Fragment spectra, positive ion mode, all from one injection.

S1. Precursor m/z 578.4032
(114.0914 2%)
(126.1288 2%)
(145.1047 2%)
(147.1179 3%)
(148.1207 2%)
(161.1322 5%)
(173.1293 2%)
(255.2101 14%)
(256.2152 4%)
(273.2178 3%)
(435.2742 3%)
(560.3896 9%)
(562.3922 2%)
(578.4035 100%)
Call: Likely CC1CCC2(NC1)OC1CC3C4CCC5CC(OC6OC(CO)C(O)C(O)C6O)CCC5(C)C4CCC3(C)C1C2C or a close isomer (C33H55NO7, [M+H]+). Likely class: Steroids and steroid derivatives. tR 209 s.
Annotated peaks: m/z 114.0914 C6H12NO+; m/z 126.1288 C8H16N+; m/z 147.1179 C11H15+; m/z 161.1322 C12H17+; m/z 255.2101 C19H27+; m/z 273.2178 C19H29O+; m/z 435.2742 C25H39O6+ (loss of C8H17NO); m/z 560.3896 C33H54NO6+ (loss of H2O); m/z 578.4035 C33H56NO7+ precursor
Possible structures for C33H55NO7 [M+H]+ (probability): 0.71 CC1CCC2(NC1)OC1CC3C4CCC5CC(OC6OC(CO)C(O)C(O)C6O)CCC5(C)C4CCC3(C)C1C2C; 0.29 not listed

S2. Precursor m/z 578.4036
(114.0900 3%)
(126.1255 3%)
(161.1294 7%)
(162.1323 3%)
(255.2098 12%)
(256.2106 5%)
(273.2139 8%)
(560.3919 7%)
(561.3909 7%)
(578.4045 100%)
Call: Tentative composition C33H56NO7+. This scan alone may not settle the call. tR 211 s.

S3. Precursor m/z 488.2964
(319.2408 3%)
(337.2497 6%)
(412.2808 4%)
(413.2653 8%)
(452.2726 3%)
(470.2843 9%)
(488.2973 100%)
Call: [M+Na]+ of C26H43NO6; best candidate, uncertain: glycocholic acid, CC(CCC(=O)NCC(=O)O)C1CCC2C3C(O)CC4CC(O)CCC4(C)C3CC(O)C12C. Likely class: Steroids and steroid derivatives. tR 249 s.
Annotated peaks: m/z 413.2653 C24H38NaO4+ (loss of C2H5NO2); m/z 470.2843 C26H41NNaO5+ (loss of H2O); m/z 488.2973 C26H43NNaO6+ precursor
Possible structures for C26H43NO6 [M+Na]+ (probability): 0.57 glycocholic acid, CC(CCC(=O)NCC(=O)O)C1CCC2C3C(O)CC4CC(O)CCC4(C)C3CC(O)C12C; 0.04 CC(CCC(=O)NCC(=O)O)C1CCC2C3CC(O)C4CC(O)CCC4(C)C3CC(O)C12C; 0.39 not listed

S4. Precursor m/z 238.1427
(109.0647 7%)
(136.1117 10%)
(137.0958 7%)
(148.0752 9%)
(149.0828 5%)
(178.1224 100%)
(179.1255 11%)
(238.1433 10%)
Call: Ion C13H20NO3+, likely [M+H]+ of C13H19NO3; structure open. tR 258 s.
Annotated peaks: m/z 109.0647 C7H9O+ (loss of C6H11NO2); m/z 136.1117 C9H14N+ (loss of C4H6O3); m/z 137.0958 C9H13O+ (loss of C4H7NO2); m/z 148.0752 C9H10NO+ (loss of C4H10O2); m/z 178.1224 C11H16NO+ (loss of C2H4O2); m/z 238.1433 C13H20NO3+ precursor

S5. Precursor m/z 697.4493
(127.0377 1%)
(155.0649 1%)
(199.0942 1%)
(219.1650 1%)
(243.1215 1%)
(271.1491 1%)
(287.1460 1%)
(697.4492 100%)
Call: [M+Na]+ of C36H66O11; best candidate, uncertain: CCCCCc1ccc(OCCOCCOCCOCCOCCOCCOCCOCCOCCOCCO)c(CCCCC)c1. tR 393 s.
Possible structures for C36H66O11 [M+Na]+ (probability): 0.58 CCCCCc1ccc(OCCOCCOCCOCCOCCOCCOCCOCCOCCOCCO)c(CCCCC)c1; 0.07 CCCCCCCCCCc1ccccc1OCCOCCOCCOCCOCCOCCOCCOCCOCCOCCO; 0.35 not listed

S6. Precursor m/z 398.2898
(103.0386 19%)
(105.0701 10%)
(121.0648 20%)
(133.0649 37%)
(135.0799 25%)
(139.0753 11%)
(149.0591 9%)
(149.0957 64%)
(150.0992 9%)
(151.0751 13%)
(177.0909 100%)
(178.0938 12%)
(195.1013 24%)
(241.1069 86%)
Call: Ion C22H40NO5+, likely [M+NH4]+ of C22H36O5; structure open. Likely class: Benzene and substituted derivatives. tR 398 s.
Annotated peaks: m/z 103.0386 C4H7O3+; m/z 105.0701 C8H9+; m/z 121.0648 C8H9O+; m/z 133.0649 C9H9O+; m/z 135.0799 C9H11O+; m/z 139.0753 C8H11O2+; m/z 149.0591 C9H9O2+; m/z 149.0957 C10H13O+; m/z 151.0751 C9H11O2+; m/z 177.0909 C11H13O2+; m/z 195.1013 C11H15O3+; m/z 241.1069 C12H17O5+ (loss of C10H23N)

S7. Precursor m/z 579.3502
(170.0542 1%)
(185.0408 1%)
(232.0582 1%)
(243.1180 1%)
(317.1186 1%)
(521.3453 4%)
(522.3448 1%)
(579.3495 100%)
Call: Ion C30H52NaO9+, likely [M+Na]+ of C30H52O9; structure open. This ion alone may not settle the call. tR 398 s.
Annotated peaks: m/z 185.0408 C6H10NaO5+; m/z 579.3495 C30H52NaO9+ precursor

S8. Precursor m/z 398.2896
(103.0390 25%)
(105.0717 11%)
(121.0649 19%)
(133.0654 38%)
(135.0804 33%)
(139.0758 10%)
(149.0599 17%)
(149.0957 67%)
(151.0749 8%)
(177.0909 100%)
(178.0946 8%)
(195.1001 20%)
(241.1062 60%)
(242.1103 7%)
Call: Ion C22H40NO5+, likely [M+NH4]+ of C22H36O5; structure open. Likely class: Benzene and substituted derivatives. tR 400 s.
Annotated peaks: m/z 103.0390 C4H7O3+; m/z 121.0649 C8H9O+; m/z 133.0654 C9H9O+; m/z 135.0804 C9H11O+; m/z 139.0758 C8H11O2+; m/z 149.0599 C9H9O2+; m/z 149.0957 C10H13O+; m/z 151.0749 C9H11O2+; m/z 177.0909 C11H13O2+; m/z 195.1001 C11H15O3+; m/z 241.1062 C12H17O5+ (loss of C10H23N)

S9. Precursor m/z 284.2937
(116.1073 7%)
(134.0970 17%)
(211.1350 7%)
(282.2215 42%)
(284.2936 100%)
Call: Tentative composition C18H38NO+. tR 458 s.

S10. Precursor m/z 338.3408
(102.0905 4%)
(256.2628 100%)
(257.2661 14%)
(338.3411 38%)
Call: Likely N-cyclohexylhexadecanamide, CCCCCCCCCCCCCCCC(=O)NC1CCCCC1 or a close isomer (C22H43NO, [M+H]+). tR 502 s.
Annotated peaks: m/z 256.2628 C16H34NO+ (loss of C6H10); m/z 338.3411 C22H44NO+ precursor
Possible structures for C22H43NO [M+H]+ (probability): 0.75 N-cyclohexylhexadecanamide, CCCCCCCCCCCCCCCC(=O)NC1CCCCC1; 0.25 not listed

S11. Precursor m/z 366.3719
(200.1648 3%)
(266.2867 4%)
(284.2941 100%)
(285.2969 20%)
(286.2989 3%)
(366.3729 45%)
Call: [M+H]+ of C24H47NO; a weak lead is N-cyclohexyloctadecanamide, CCCCCCCCCCCCCCCCCC(=O)NC1CCCCC1 or something close to it. tR 536 s.
Annotated peaks: m/z 284.2941 C18H38NO+ (loss of C6H10); m/z 366.3729 C24H48NO+ precursor
Possible structures for C24H47NO [M+H]+ (probability): 0.66 N-cyclohexyloctadecanamide, CCCCCCCCCCCCCCCCCC(=O)NC1CCCCC1; 0.34 not listed

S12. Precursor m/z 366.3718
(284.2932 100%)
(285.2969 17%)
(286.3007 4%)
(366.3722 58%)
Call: [M+H]+ of C24H47NO; a weak lead is N-cyclohexyloctadecanamide, CCCCCCCCCCCCCCCCCC(=O)NC1CCCCC1 or something close to it. tR 538 s.
Annotated peaks: m/z 284.2932 C18H38NO+ (loss of C6H10); m/z 366.3722 C24H48NO+ precursor
Possible structures for C24H47NO [M+H]+ (probability): 0.66 N-cyclohexyloctadecanamide, CCCCCCCCCCCCCCCCCC(=O)NC1CCCCC1; 0.34 not listed

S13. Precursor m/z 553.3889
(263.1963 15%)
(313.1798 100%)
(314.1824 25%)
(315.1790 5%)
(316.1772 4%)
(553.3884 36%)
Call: Ion C30H58NaO5S+, likely [M+Na]+ of C30H58O5S; structure open. tR 559 s.
Annotated peaks: m/z 263.1963 C15H28NaO2+; m/z 553.3884 C30H58NaO5S+ precursor
Possible structures for C30H58O5S [M+Na]+ (probability): 0.37 Didodecyl 3,3'-sulphinylbispropionate, CCCCCCCCCCCCOC(=O)CC[S+]([O-])CCC(=O)OCCCCCCCCCCCC; 0.63 not listed

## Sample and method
Listed for the study as a whole: Blanks, Standards, Soil
Sample metadata: material: soil
Dataset: 3D Nightshades Soils, Blanks, Standards
Keywords: Plants, Soil, Untargeted Metabolomics, Metabolomics
MassIVE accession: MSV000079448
